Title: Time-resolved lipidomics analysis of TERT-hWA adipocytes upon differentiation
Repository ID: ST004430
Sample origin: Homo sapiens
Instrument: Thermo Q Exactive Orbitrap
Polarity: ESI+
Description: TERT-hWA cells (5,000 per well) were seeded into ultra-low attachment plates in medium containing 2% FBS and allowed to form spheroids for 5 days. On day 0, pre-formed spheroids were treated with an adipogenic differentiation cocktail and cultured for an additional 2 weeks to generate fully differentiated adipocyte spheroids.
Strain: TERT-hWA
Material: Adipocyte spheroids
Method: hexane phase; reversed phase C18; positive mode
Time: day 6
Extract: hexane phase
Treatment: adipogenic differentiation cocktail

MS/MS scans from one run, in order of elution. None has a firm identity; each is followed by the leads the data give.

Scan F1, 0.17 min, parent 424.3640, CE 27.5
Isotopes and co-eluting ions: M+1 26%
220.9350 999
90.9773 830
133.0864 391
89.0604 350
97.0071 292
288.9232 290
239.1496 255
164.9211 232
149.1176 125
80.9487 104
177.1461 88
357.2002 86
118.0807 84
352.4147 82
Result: Tentative composition C22H50NO6+. Some main peaks are unassigned, so the spectrum may be mixed.

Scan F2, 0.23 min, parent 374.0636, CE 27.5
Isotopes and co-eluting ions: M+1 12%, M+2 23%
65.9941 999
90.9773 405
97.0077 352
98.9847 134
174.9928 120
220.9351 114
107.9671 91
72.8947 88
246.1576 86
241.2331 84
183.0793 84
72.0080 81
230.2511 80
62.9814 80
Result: Reads as inorganic or metal-containing ion. This scan alone may not settle the call. (p = 0.78)

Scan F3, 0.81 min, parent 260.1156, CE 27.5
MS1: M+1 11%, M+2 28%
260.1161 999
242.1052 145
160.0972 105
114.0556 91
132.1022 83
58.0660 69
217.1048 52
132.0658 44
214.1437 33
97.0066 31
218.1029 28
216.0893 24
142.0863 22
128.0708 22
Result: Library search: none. No formula scored well. Neutral losses: H2O to 242.1052. Low-mass fragments fit 132.1022 C6H14NO2+, 128.0708 C6H10NO2+, 114.0556 C5H8NO2+.

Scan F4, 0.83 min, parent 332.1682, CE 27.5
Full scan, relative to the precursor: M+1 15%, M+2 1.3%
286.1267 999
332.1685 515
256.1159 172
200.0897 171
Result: Tentative composition C13H27NNaO7+. Another ion of the same compound would help confirm this. (p = 0.89).
Assigned peaks: 332.1685 precursor; 286.1267 C11H21NNaO6+ loss of C2H6O; 256.1159 C10H19NNaO5+ loss of C3H8O2; 200.0897 C7H15NNaO4+

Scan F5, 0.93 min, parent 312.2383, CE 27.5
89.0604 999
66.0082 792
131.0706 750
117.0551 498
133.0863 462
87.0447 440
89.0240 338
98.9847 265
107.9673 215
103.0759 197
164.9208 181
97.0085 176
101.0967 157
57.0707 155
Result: Ion C14H34NO6+, likely [M+NH4]+ of C14H30O6; structure open. (p = 0.88) The spectrum may be mixed.
Assigned peaks: 133.0863 C6H13O3+; 131.0706 C6H11O3+; 117.0551 C5H9O3+; 103.0759 C5H11O2+; 101.0967 C6H13O+; 89.0604 C4H9O2+; 89.0240 C3H5O3+; 87.0447 C4H7O2+; 57.0707 C4H9+
Possible structures for C14H30O6 [M+NH4]+ (probability): 0.44 2-[2-[2-[2-(2-butoxyethoxy)ethoxy]ethoxy]ethoxy]ethanol, CCCCOCCOCCOCCOCCOCCO; 0.56 none of these

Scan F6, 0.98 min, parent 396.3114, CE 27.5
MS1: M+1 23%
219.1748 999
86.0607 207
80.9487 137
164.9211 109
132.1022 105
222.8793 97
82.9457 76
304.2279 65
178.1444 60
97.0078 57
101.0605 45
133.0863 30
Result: Tentative composition C23H42NO4+. (p = 0.72).
Assigned peaks: 219.1748 C15H23O+; 178.1444 C8H20NO3+; 132.1022 C6H14NO2+; 101.0605 C5H9O2+; 86.0607 C4H8NO+

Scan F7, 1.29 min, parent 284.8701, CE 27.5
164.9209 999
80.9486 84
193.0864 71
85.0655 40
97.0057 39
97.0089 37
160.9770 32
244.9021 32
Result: Reads as inorganic or metal-containing ion. (p = 0.80) The spectrum may be mixed.

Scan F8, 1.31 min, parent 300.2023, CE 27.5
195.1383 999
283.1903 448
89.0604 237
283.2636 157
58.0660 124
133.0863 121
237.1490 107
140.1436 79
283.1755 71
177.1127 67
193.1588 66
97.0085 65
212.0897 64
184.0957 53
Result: Tentative composition C12H30NO7+. Some main peaks are unassigned, so the spectrum may be mixed. The spectrum may be mixed.

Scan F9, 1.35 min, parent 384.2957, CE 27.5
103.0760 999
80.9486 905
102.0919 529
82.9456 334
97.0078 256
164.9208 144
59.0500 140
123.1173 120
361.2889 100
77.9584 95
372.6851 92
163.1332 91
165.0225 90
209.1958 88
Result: Composition C18H42NO7+; not identified further. Class: Organooxygen compounds. This scan alone may not settle the call. (p = 0.96) The spectrum may be mixed.
Assigned peaks: 163.1332 C8H19O3+; 123.1173 C9H15+; 103.0760 C5H11O2+; 59.0500 C3H7O+

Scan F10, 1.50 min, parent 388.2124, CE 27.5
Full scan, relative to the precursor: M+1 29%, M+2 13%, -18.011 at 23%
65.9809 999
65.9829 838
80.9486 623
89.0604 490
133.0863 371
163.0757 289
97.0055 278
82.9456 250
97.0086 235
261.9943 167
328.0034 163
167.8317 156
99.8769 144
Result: Tentative composition C22H30NO5+. The call may need more than this one scan. Some main peaks are unassigned, so the spectrum may be mixed.

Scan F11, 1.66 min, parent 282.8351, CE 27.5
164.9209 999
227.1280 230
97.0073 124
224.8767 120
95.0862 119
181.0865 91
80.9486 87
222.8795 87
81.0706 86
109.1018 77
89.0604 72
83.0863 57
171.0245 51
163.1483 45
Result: Reads as inorganic or metal-containing ion. (p = 0.80) The spectrum may be mixed.

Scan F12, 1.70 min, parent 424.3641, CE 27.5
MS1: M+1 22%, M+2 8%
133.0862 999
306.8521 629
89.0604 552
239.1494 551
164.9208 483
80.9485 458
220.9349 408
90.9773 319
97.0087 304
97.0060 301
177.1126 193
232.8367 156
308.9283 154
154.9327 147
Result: [M+NH4]+ of C22H46O6; probably Laureth-5, CCCCCCCCCCCCOCCOCCOCCOCCOCCO or a near isomer. Some main peaks are unassigned, so the spectrum may be mixed.

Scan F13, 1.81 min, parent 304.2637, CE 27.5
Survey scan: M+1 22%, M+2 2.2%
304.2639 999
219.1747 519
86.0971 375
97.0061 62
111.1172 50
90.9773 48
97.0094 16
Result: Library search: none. Candidate ion formulas, none certain: C20H34NO+ (score 0.94, explains 49%). The first would be C20H33NO as [M+H]+. If C20H34NO+: fragment formulas: 219.1747 C15H23O+, 111.1172 C8H15+, 86.0971 C5H12N+.

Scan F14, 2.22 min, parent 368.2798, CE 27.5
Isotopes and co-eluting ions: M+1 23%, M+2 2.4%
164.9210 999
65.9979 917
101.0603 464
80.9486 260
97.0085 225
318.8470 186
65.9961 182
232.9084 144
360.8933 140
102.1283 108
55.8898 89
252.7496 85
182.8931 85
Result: Tentative composition C21H38NO4+. This scan alone may not settle the call. Some main peaks are unassigned, so the spectrum may be mixed.

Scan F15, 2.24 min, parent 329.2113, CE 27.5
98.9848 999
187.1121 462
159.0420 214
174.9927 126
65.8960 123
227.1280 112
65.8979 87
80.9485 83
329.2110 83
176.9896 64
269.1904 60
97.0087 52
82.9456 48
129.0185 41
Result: Ion C21H29O3+, likely [M+H]+ of C21H28O3; structure open. Some main peaks are unassigned, so the spectrum may be mixed. The spectrum may be mixed.

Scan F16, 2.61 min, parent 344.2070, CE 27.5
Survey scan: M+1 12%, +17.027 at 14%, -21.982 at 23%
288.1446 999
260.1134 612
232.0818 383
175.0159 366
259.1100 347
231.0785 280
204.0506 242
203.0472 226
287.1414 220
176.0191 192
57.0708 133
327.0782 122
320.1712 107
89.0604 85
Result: Composition C18H32O4P+; not identified further. What was isolated is the M+1 isotope of that ion.

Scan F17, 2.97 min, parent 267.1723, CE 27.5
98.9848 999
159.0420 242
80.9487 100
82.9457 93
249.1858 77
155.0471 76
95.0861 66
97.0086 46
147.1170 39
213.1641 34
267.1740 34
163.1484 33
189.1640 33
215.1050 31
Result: [M+H]+ of C12H27O4P; probably Tributyl phosphate, CCCCOP(=O)(OCCCC)OCCCC or a near isomer. Class: Organic phosphoric acids and derivatives. (p = 0.72) The spectrum may be mixed.
Assigned peaks: 267.1740 precursor; 155.0471 C4H12O4P+; 98.9848 H4O4P+; 95.0861 C7H11+
Possible structures for C12H27O4P [M+H]+ (probability): 0.39 Tributyl phosphate, CCCCOP(=O)(OCCCC)OCCCC; 0.04 Triisobutyl phosphate, CC(C)COP(=O)(OCC(C)C)OCC(C)C; 0.57 none of these

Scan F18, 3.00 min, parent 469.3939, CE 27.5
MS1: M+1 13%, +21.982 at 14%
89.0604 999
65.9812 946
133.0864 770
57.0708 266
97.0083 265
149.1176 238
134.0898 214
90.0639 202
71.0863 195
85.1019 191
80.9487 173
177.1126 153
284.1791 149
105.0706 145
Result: Ion C24H54NO7+, likely [M+NH4]+ of C24H50O7; structure open. Class: Organooxygen compounds. What was isolated is the M+1 isotope of that ion. (p = 0.72)

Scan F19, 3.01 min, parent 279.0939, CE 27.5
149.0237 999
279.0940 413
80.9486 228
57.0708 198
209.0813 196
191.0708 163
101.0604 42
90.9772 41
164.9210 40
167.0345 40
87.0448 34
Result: Tentative composition C18H16OP+. Some main peaks are unassigned, so the spectrum may be mixed. The spectrum may be mixed.

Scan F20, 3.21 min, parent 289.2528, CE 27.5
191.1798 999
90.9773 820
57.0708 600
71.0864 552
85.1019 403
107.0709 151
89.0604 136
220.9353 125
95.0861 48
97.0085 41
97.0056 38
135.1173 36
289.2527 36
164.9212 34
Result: Tentative composition C20H33O+. (p = 0.58) The spectrum may be mixed.
Assigned peaks: 289.2527 precursor; 191.1798 C14H23+ loss of C6H10O; 95.0861 C7H11+; 85.1019 C6H13+; 71.0864 C5H11+; 57.0708 C4H9+

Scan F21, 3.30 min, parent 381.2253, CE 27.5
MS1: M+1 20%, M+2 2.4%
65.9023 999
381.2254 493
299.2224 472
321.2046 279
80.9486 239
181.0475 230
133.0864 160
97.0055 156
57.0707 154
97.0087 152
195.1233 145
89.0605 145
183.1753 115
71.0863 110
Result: Composition C19H34NaO6+; not identified further. Class: Glycerolipids. This scan alone may not settle the call. (p = 0.97).
Assigned peaks: 381.2254 precursor; 321.2046 C17H30NaO4+ loss of C2H4O2; 299.2224 C17H31O4+ loss of C2H3NaO2; 195.1233 C8H19O5+; 183.1753 C12H23O+; 181.0475 C7H10NaO4+; 133.0864 C6H13O3+; 89.0605 C4H9O2+; 71.0863 C5H11+; 57.0707 C4H9+

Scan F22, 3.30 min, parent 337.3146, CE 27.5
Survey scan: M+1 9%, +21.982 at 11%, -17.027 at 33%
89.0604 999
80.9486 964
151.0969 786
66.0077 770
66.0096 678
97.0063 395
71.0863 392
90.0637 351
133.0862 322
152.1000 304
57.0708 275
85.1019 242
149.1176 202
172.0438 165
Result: Composition C18H42NO4+; not identified further. What was isolated is the M+1 isotope of that ion.

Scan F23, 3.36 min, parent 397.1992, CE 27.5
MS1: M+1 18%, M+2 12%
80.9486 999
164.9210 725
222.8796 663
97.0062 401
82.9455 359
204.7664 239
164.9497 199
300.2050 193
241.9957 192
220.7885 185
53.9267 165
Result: Composition C19H34KO6+; not identified further. Another ion of the same compound would help confirm this. Some main peaks are unassigned, so the spectrum may be mixed.

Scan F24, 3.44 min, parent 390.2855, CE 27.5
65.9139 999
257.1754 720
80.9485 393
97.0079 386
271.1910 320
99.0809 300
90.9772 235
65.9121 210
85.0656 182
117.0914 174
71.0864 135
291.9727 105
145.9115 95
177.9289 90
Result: Composition C20H40NO6+; not identified further. This scan alone may not settle the call. Some main peaks are unassigned, so the spectrum may be mixed.

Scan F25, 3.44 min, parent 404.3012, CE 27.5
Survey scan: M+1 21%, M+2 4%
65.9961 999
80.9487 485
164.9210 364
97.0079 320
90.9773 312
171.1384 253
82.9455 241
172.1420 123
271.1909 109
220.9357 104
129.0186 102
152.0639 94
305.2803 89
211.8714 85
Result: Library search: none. No formula scored well. Low-mass fragments fit 171.1384 C10H19O2+, 129.0186 C5H5O4+.

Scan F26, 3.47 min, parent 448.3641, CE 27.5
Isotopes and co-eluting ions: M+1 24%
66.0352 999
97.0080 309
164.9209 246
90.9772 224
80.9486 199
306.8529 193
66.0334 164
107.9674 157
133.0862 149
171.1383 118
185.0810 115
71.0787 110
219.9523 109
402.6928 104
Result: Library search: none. No formula scored well. Low-mass fragments fit 171.1383 C10H19O2+, 133.0862 C6H13O3+.

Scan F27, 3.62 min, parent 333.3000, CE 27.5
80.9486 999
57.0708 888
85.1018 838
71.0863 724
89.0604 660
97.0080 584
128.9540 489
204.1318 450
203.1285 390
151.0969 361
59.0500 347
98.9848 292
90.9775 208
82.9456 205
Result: Tentative composition C19H41O4+. The spectrum may be mixed.

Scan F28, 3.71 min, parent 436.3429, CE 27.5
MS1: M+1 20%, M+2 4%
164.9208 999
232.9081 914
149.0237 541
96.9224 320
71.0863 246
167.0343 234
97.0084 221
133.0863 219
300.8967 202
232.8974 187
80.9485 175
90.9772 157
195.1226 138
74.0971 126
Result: Tentative composition C26H46NO4+. Some main peaks are unassigned, so the spectrum may be mixed.

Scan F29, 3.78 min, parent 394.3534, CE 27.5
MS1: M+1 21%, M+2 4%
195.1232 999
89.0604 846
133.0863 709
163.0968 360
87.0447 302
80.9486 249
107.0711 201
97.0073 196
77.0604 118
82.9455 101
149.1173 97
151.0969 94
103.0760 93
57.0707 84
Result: Tentative composition C21H48NO5+. (p = 0.66).
Assigned peaks: 195.1232 C8H19O5+; 163.0968 C7H15O4+; 151.0969 C6H15O4+; 149.1173 C7H17O3+; 107.0711 C4H11O3+; 103.0760 C5H11O2+; 87.0447 C4H7O2+; 77.0604 C3H9O2+; 57.0707 C4H9+
Possible structures for C21H44O5 [M+NH4]+ (probability): 0.14 2-[2-[2-(2-tridecoxyethoxy)ethoxy]ethoxy]ethanol, CCCCCCCCCCCCCOCCOCCOCCOCCO; 0.86 none of these
